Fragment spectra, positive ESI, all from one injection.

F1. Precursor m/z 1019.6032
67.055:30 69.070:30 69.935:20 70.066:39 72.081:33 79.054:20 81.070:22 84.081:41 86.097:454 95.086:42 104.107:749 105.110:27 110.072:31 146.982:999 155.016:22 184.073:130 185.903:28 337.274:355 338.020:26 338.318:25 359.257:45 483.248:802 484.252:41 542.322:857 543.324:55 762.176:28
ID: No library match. Formula: undetermined. Low-mass fragments fit 104.107 C5H14NO+, 86.097 C5H12N+. It comes off at 5.9 min.

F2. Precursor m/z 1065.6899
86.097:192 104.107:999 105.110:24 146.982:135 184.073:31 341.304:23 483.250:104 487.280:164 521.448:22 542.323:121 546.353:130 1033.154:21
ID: Tentative composition C52H104N2NaO14P2+. Estimated probability 0.62. It comes off at 6.9 min.
Fragment ions: m/z 86.097 C5H12N+; m/z 104.107 C5H14NO+; m/z 146.982 C2H5NaO4P+

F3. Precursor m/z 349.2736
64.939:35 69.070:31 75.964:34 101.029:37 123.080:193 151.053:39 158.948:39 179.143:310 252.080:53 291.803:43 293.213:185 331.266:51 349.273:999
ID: Composition C22H37O3+; not identified further. A better scan would help confirm this. It comes off at 7.8 min.

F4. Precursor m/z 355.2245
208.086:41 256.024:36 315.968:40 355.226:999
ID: Tentative composition C21H32NaO3+. A better scan would help confirm this. It comes off at 7.5 min.

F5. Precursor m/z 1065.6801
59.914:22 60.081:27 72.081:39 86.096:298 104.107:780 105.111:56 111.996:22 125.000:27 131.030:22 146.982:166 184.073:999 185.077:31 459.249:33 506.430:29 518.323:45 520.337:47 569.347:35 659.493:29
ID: Likely the lipid LPC 18:1 (C26H52NO7P, [2M+Na]+). Another ion of the same compound would help confirm this. Estimated probability 0.71. It comes off at 6.1 min.
Fragment ions: m/z 86.096 C5H12N+; m/z 104.107 C5H14NO+; m/z 146.982 C2H5NaO4P+

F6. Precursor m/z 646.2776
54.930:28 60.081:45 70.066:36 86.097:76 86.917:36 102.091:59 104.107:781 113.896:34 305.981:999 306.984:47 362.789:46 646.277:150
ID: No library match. Formula: undetermined. Low-mass fragments fit 104.107 C5H14NO+, 102.091 C5H12NO+, 86.097 C5H12N+. It comes off at 6.7 min.

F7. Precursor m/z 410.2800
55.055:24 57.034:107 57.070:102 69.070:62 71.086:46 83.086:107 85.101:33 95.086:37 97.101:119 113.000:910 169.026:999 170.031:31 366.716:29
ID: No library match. Formula: undetermined. Low-mass fragments fit 97.101 C7H13+, 83.086 C6H11+, 69.070 C5H9+, 57.070 C4H9+, 57.034 C3H5O+. It comes off at 7.4 min.

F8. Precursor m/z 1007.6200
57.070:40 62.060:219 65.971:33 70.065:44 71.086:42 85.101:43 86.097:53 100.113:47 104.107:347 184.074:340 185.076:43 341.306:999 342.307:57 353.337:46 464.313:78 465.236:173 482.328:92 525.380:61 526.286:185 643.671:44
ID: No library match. Formula: undetermined. Low-mass fragments fit 104.107 C5H14NO+, 86.097 C5H12N+, 62.060 C2H8NO+. It comes off at 6.7 min.

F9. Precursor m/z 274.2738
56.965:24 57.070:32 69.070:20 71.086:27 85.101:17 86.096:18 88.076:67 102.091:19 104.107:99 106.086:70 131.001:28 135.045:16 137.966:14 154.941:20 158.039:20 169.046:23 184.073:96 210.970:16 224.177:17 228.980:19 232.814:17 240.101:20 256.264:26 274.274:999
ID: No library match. Formula: undetermined. Neutral losses: H2O to 256.264. Low-mass fragments fit 106.086 C4H12NO2+, 104.107 C5H14NO+, 88.076 C4H10NO+, 86.096 C5H12N+, 85.101 C6H13+, 71.086 C5H11+, 69.070 C5H9+, 57.070 C4H9+. It comes off at 6.6 min.

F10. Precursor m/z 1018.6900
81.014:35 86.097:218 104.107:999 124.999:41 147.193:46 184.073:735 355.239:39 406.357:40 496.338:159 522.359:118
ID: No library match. Formula: undetermined. Low-mass fragments fit 104.107 C5H14NO+, 86.097 C5H12N+. It comes off at 6.5 min.

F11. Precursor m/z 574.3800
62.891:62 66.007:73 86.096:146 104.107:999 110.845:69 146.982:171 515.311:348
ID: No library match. Formula: undetermined. Low-mass fragments fit 104.107 C5H14NO+, 86.096 C5H12N+. It comes off at 7.4 min.

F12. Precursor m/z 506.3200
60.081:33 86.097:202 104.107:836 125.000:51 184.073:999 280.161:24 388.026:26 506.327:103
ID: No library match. Formula: undetermined. Low-mass fragments fit 104.107 C5H14NO+, 86.097 C5H12N+. It comes off at 5.7 min.

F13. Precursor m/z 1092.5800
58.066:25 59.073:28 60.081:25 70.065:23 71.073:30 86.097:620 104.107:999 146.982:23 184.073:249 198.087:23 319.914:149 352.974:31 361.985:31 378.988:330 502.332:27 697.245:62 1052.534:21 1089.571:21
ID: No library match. Formula: undetermined. Low-mass fragments fit 104.107 C5H14NO+, 86.097 C5H12N+. It comes off at 6.0 min.

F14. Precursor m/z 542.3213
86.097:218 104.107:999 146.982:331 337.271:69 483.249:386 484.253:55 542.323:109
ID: Likely formula C26H50NO7P ([M+Na]+, ion C26H50NNaO7P+). Class: Glycerophospholipids. Estimated probability 0.95. It comes off at 7.0 min.
Fragment ions: m/z 86.097 C5H12N+; m/z 104.107 C5H14NO+; m/z 146.982 C2H5NaO4P+; m/z 337.271 C19H38NaO3+; m/z 483.249 C23H41NaO7P+ (C3H9N lost); m/z 542.323 C26H50NNaO7P+ precursor

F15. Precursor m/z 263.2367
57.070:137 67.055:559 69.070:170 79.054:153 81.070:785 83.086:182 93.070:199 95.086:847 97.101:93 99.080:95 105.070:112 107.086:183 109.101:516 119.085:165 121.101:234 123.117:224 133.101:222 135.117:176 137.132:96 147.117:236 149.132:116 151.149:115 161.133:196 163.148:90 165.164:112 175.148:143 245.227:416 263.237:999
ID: Composition C18H31O+; not identified further. Class: Fatty Acyls. Estimated probability 1.00. It comes off at 5.9 min.
Fragment ions: m/z 57.070 C4H9+; m/z 67.055 C5H7+ (C13H24O lost); m/z 69.070 C5H9+ (C13H22O lost); m/z 79.054 C6H7+ (C12H24O lost); m/z 81.070 C6H9+ (C12H22O lost); m/z 83.086 C6H11+ (C12H20O lost); m/z 93.070 C7H9+ (C11H22O lost); m/z 95.086 C7H11+ (C11H20O lost); m/z 97.101 C7H13+ (C11H18O lost); m/z 99.080 C6H11O+ (C12H20 lost); m/z 105.070 C8H9+ (C10H22O lost); m/z 107.086 C8H11+ (C10H20O lost); m/z 109.101 C8H13+ (C10H18O lost); m/z 119.085 C9H11+ (C9H20O lost); m/z 121.101 C9H13+ (C9H18O lost); m/z 123.117 C9H15+ (C9H16O lost); m/z 133.101 C10H13+ (C8H18O lost); m/z 135.117 C10H15+ (C8H16O lost); m/z 137.132 C10H17+ (C8H14O lost); m/z 147.117 C11H15+ (C7H16O lost); m/z 149.132 C11H17+ (C7H14O lost); m/z 151.149 C11H19+ (C7H12O lost); m/z 161.133 C12H17+ (C6H14O lost); m/z 163.148 C12H19+ (C6H12O lost); m/z 165.164 C12H21+ (C6H10O lost); m/z 175.148 C13H19+ (C5H12O lost); m/z 245.227 C18H29+ (H2O lost); m/z 263.237 C18H31O+ precursor

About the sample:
Organism or sample type: Mus musculus
Acquired on: Q Exactive
Preparation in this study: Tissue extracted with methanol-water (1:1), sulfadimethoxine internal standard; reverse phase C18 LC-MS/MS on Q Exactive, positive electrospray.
Material: jejunum
Extract: methanol-water (1:1)
Method: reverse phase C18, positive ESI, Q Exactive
Project: ABX 3D Mouse Plates 1-16
